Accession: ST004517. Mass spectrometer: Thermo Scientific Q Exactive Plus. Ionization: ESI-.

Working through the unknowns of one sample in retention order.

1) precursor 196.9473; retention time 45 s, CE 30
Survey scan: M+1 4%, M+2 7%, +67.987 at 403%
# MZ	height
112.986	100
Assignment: Reads as inorganic or metal-containing ion. (p = 0.65)

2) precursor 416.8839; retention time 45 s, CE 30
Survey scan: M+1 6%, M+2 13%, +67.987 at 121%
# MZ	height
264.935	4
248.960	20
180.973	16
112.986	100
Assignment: Reads as salt cluster ion (C6H6O12Na3K2-). (p = 0.88)

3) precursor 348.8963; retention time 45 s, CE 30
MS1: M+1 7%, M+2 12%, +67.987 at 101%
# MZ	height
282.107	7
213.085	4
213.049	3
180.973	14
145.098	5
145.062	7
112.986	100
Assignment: Reads as salt cluster ion (C5H3O8F3NaK2-). (p = 0.83)

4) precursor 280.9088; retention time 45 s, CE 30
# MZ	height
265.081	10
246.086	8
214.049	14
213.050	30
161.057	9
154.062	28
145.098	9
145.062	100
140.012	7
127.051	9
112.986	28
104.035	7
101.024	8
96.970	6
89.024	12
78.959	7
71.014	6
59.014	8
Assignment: Reads as salt cluster ion (C4H4O8NaK2-). This scan alone may not settle the call. (p = 0.92) The spectrum may be mixed.

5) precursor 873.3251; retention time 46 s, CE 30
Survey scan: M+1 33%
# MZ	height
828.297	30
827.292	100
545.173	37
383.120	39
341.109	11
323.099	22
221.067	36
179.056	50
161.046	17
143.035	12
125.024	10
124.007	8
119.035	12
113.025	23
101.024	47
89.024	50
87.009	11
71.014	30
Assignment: No formula scored well. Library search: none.

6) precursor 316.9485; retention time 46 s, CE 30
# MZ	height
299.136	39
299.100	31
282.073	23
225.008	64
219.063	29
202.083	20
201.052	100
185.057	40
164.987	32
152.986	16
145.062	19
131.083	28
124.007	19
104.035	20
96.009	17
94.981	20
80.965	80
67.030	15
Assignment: No formula scored well. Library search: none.

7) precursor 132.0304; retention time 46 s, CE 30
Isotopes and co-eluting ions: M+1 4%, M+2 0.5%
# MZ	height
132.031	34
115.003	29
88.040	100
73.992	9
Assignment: [M-H]- of C4H7NO4; a weak lead is Aspartic acid, NC(CC(=O)O)C(=O)O or something close to it. (p = 0.52).
Fragment ions: 88.040 C3H6NO2- (loss of CO2); 115.003 C4H3O4- (loss of NH3); 132.031 C4H6NO4- precursor
Candidates for C4H7NO4 [M-H]-, with the chance of each: Aspartic acid, NC(CC(=O)O)C(=O)O: 48%; Iminodiacetic acid, O=C(O)CNCC(=O)O: 10%; something else: 42%

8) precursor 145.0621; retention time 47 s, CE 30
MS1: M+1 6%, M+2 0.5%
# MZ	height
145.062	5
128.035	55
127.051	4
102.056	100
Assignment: Likely Glutamine, NC(=O)CCC(N)C(=O)O (C5H10N2O3, [M-H]-). (p = 0.83).
Fragment ions: 102.056 C4H8NO2- (loss of HNCO); 128.035 C5H6NO3- (loss of NH3); 145.062 C5H9N2O3- precursor
Candidates for C5H10N2O3 [M-H]-, with the chance of each: Glutamine, NC(=O)CCC(N)C(=O)O: 83%; something else: 17%

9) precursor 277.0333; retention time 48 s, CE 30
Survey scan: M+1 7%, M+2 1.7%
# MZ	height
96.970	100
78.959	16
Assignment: Ion formula C6H14O10P-; adduct and structure open. (p = 0.96).
Fragment ions: 78.959 O3P- (loss of C6H14O7); 96.970 H2O4P- (loss of C6H12O6)
Candidates, with the chance of each: Xylitol 5-phosphate, O=P(O)(O)OCC(O)C(O)C(O)CO as [M+HCOO]-: 30%; O=P(O)(O)OC(O)C(O)C(O)C(O)C(O)CO as [M-H]-: 11%; something else: 59%

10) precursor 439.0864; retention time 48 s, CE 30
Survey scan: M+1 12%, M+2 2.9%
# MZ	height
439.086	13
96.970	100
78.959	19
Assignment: Best ion formula, uncertain: C12H24O15P-. (p = 0.88).
Fragment ions: 78.959 O3P-; 96.970 H2O4P-; 439.086 C12H24O15P- precursor
Candidates, with the chance of each: O=P(O)(O)OC1C(CO)OC(OC(CO)C(O)C(O)CO)C(O)C1O as [M+HCOO]-: 12%; O=P(O)(O)OCC(OC1OC(CO)C(O)C(O)C1O)C(O)C(O)CO as [M+HCOO]-: 6%; O=C(OCC(O)C(O)C(O)C(O)CO)C(OP(=O)(O)O)C(O)C(O)C(O)CO as [M-H]-: 3%; something else: 79%

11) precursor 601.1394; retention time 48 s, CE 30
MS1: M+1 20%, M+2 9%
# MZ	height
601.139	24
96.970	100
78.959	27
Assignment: Formula candidates: C18H34O20P- (100% of fragment height); C29H31O10P2- (100% of fragment height). Top candidate: [M-H]- of C18H35O20P. Under C18H34O20P-: main product ions: 96.970 H2O4P-, 78.959 O3P-. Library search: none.

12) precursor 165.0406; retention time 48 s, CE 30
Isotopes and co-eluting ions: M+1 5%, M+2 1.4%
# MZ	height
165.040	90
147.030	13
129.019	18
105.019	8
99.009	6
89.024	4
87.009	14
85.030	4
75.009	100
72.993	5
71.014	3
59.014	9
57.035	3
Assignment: Likely Xylonic acid, O=C(O)C(O)C(O)C(O)CO (C5H10O6, [M-H]-). (p = 0.79).
Fragment ions: 59.014 C2H3O2- acetate or sugar cross-ring ion; 72.993 C2HO3- (loss of C3H8O3); 75.009 C2H3O3- (loss of C3H6O3); 87.009 C3H3O3- (loss of C2H6O3); 99.009 C4H3O3- (loss of CH6O3); 105.019 C3H5O4- (loss of C2H4O2); 129.019 C5H5O4- (loss of 2 H2O); 147.030 C5H7O5- (loss of H2O); 165.040 C5H9O6- precursor
Candidates for C5H10O6 [M-H]-, with the chance of each: Xylonic acid, O=C(O)C(O)C(O)C(O)CO: 79%; something else: 21%

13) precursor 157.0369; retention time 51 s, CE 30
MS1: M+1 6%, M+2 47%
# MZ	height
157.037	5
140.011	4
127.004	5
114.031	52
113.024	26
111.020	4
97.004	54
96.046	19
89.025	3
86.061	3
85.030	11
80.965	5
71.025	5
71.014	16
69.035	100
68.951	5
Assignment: Best ion formula, uncertain: C4H5N4O3-. This spectrum alone may not be enough to confirm it.

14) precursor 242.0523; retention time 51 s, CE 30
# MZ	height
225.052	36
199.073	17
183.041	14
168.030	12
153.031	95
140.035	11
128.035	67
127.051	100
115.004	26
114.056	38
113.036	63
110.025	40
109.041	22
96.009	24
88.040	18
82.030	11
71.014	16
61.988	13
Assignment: No formula scored well. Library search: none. The spectrum may be mixed.

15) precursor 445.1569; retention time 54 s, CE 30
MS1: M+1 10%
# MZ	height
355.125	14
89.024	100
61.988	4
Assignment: Best ion formula, uncertain: C16H29O14-. (p = 0.53).
Fragment ions: 89.024 C3H5O3-; 355.125 C13H23O11- (loss of C3H6O3)
